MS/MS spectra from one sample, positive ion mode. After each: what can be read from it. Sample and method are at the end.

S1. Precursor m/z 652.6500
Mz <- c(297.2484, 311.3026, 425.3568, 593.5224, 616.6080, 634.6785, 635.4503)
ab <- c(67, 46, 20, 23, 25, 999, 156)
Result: Ion formula probably C42H84NO3+. What was isolated is the M+2 isotope of that ion. Retention time: 25.4 min.

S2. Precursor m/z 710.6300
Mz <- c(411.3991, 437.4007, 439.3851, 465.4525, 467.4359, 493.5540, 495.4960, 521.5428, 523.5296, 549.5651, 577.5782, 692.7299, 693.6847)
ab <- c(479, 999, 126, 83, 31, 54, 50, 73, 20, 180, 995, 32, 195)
ann <- c(NA, "C28H53O3+", NA, NA, NA, NA, NA, NA, NA, NA, NA, NA, NA)
Result: Ion formula probably C43H84NO6+. A better scan would help confirm this. Estimated probability 0.84. Retention time: 25.4 min.

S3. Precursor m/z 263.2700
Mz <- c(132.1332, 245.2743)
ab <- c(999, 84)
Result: Ion formula probably C14H35N2O2+. A better scan would help confirm this. Much of the strong signal is not assigned to this ion. Retention time: 25.4 min.

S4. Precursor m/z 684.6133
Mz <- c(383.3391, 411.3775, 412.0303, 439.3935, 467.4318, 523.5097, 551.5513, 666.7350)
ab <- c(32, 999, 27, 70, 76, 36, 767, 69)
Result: Composition C41H82NO6+; not identified further. A better scan would help confirm this. Much of the strong signal is not assigned to this ion. Retention time: 25.5 min.

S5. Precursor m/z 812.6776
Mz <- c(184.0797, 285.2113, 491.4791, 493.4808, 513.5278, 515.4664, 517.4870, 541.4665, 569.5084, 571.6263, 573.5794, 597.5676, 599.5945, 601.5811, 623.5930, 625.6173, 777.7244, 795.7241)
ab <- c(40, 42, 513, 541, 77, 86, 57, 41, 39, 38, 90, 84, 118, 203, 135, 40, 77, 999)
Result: Composition C51H90NO6+; not identified further. A better scan would help confirm this. Retention time: 25.5 min.

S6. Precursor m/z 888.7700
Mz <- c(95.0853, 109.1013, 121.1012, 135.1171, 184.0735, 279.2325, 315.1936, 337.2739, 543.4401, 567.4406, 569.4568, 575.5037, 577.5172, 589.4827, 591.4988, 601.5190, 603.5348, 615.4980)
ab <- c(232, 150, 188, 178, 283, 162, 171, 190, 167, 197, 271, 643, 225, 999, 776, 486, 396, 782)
ann <- c("C7H11+", "C8H13+", "C9H13+", "C10H15+", "C9H12O4+•", "C18H31O2+", NA, "C21H37O3+", "C35H59O4+", NA, NA, "C37H67O4+", "C37H69O4+", "C37H65O5+", "C37H67O5+", "C39H69O4+", "C39H71O4+", "C39H67O5+")
Result: Ion formula probably C55H102NO7+. Retention time: 25.5 min.

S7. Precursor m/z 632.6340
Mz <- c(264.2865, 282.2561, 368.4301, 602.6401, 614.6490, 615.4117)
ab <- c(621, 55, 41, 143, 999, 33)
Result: Ion formula probably C42H82NO2+. A better scan would help confirm this. Much of the strong signal is not assigned to this ion. Retention time: 25.5 min.

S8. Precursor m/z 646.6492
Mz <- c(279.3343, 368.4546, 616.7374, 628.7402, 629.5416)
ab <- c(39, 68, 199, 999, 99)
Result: Likely inorganic or metal-containing ion. Estimated probability 0.65. Retention time: 25.5 min.

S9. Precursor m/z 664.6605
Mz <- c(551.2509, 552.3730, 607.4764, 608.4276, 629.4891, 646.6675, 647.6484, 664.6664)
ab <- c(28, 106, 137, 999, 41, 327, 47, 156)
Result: Ion formula probably C43H86NO3+. A better scan would help confirm this. Much of the strong signal is not assigned to this ion. Retention time: 25.6 min.

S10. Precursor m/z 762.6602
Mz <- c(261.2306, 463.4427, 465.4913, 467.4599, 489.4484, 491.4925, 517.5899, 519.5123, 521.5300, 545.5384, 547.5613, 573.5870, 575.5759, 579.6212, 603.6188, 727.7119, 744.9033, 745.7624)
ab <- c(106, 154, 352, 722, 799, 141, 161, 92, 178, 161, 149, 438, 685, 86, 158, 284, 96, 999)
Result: Composition C47H88NO6+; not identified further. A better scan would help confirm this. Retention time: 25.7 min.

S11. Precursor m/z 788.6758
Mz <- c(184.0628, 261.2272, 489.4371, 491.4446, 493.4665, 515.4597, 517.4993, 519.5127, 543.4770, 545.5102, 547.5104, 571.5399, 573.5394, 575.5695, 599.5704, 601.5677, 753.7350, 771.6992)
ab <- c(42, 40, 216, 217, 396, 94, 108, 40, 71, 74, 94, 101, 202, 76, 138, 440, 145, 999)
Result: Ion formula probably C49H90NO6+. Retention time: 25.8 min.

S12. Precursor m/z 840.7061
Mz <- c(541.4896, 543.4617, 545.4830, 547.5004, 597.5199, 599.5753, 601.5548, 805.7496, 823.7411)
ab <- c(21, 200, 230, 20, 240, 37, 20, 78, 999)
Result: Ion formula probably C53H94NO6+. Much of the strong signal is not assigned to this ion. Retention time: 25.8 min.

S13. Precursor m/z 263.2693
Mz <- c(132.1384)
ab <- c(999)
ann <- c("C7H18NO+")
Result: Ion formula probably C14H35N2O2+. Estimated probability 0.74. Retention time: 25.8 min.

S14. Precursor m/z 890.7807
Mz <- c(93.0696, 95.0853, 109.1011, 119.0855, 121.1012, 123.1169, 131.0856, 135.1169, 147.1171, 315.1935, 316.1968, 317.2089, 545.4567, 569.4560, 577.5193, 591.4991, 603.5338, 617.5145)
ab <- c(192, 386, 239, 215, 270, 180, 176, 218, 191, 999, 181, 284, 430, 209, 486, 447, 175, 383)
ann <- c("C7H9+", "C7H11+", "C8H13+", "C9H11+", "C9H13+", "C9H15+", "C10H11+", "C10H15+", "C11H15+", NA, NA, NA, "C35H61O4+", NA, "C37H69O4+", "C37H67O5+", "C39H71O4+", "C39H69O5+")
Result: Composition C55H104NO7+; not identified further. Likely class: Glycerolipids. Estimated probability 0.92. Retention time: 26.0 min.

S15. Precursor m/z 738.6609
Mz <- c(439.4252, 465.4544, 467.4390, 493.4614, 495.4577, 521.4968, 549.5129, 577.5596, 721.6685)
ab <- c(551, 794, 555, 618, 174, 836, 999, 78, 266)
ann <- c(NA, NA, NA, "C32H61O3+", NA, NA, NA, NA, NA)
Result: Composition C45H88NO6+; not identified further. Likely class: Glycerolipids. A better scan would help confirm this. Estimated probability 0.98. Retention time: 26.0 min.

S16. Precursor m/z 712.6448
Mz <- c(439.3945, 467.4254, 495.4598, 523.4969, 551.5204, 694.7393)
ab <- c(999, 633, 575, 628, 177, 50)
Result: Ion formula probably C43H86NO6+. Much of the strong signal is not assigned to this ion. Retention time: 26.0 min.

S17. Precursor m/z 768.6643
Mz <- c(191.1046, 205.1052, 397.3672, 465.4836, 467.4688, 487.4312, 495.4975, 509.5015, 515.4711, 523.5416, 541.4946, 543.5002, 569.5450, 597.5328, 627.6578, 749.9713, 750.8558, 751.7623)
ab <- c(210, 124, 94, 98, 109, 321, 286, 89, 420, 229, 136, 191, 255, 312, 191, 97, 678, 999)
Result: Ion formula probably C53H86NO2+. A better scan would help confirm this. Retention time: 26.0 min.

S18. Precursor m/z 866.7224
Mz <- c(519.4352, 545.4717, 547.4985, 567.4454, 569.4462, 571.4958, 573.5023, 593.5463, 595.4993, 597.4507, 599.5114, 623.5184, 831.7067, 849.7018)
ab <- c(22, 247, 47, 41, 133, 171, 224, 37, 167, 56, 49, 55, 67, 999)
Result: Ion formula probably C55H96NO6+. Retention time: 26.1 min.

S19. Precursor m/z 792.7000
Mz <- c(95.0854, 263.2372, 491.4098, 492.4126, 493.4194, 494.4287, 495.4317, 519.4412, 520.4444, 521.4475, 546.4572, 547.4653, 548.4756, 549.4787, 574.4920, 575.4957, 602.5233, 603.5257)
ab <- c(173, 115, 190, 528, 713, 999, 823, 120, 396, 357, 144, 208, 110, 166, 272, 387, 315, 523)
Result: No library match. No formula scored well. Fragments with one fitting formula: 95.0854 C7H11+. Retention time: 26.2 min.

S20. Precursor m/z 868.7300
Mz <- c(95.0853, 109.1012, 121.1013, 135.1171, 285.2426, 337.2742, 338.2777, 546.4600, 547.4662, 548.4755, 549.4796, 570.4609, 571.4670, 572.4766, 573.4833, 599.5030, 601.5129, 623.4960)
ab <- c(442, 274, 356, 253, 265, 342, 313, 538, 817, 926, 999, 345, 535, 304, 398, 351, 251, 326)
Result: Ion formula probably C55H96NO6+. What was isolated is the M+2 isotope of that ion. Retention time: 26.2 min.

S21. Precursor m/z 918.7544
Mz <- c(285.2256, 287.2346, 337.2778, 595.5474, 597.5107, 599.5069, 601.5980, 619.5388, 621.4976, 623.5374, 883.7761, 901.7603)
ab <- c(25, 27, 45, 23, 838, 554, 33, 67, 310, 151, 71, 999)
ann <- c(NA, NA, NA, NA, "C36H69O6+", "C42H65NO+•", NA, NA, "C37H67NO6+•", "C42H71O3+", NA, NA)
Result: Composition C59H100NO6+; not identified further. Likely class: Glycerolipids. Estimated probability 0.92. Retention time: 26.3 min.

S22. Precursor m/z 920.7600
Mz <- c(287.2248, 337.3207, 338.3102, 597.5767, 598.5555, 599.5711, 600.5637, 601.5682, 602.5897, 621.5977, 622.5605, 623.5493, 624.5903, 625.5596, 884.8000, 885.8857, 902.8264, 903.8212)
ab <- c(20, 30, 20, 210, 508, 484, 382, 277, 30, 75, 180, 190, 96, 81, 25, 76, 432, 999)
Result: Ion formula probably C59H100NO6+. What was isolated is the M+2 isotope of that ion. Retention time: 26.3 min.

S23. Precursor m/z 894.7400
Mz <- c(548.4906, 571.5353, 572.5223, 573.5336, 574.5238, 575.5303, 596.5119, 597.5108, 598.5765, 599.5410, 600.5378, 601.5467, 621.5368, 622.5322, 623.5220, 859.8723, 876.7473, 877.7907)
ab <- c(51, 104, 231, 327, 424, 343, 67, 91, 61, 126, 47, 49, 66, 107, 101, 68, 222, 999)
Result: Ion formula probably C57H98NO6+. What was isolated is the M+2 isotope of that ion. Retention time: 26.3 min.

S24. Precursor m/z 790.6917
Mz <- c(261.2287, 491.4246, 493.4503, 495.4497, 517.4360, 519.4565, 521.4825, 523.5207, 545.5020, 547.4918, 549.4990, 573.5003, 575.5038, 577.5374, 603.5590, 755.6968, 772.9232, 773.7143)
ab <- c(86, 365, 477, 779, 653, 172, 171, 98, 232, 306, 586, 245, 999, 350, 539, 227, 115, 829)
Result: Ion formula probably C49H92NO6+. Retention time: 26.4 min.

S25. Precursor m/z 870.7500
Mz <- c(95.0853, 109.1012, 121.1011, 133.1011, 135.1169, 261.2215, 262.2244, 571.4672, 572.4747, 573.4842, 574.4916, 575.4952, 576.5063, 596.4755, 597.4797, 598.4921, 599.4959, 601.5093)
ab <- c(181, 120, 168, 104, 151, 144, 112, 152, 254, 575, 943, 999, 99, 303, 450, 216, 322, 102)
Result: Ion formula probably C55H100NO6+. A better scan would help confirm this. Retention time: 26.5 min.

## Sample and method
Organism or sample type: Homo sapiens
MS platform: LTQ Velos ETD
Study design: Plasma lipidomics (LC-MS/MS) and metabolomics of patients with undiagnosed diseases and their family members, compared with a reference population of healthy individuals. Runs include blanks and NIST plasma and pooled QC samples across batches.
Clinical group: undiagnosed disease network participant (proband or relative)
Method: LC-MS/MS lipidomics, positive mode
Material: blood plasma
Study: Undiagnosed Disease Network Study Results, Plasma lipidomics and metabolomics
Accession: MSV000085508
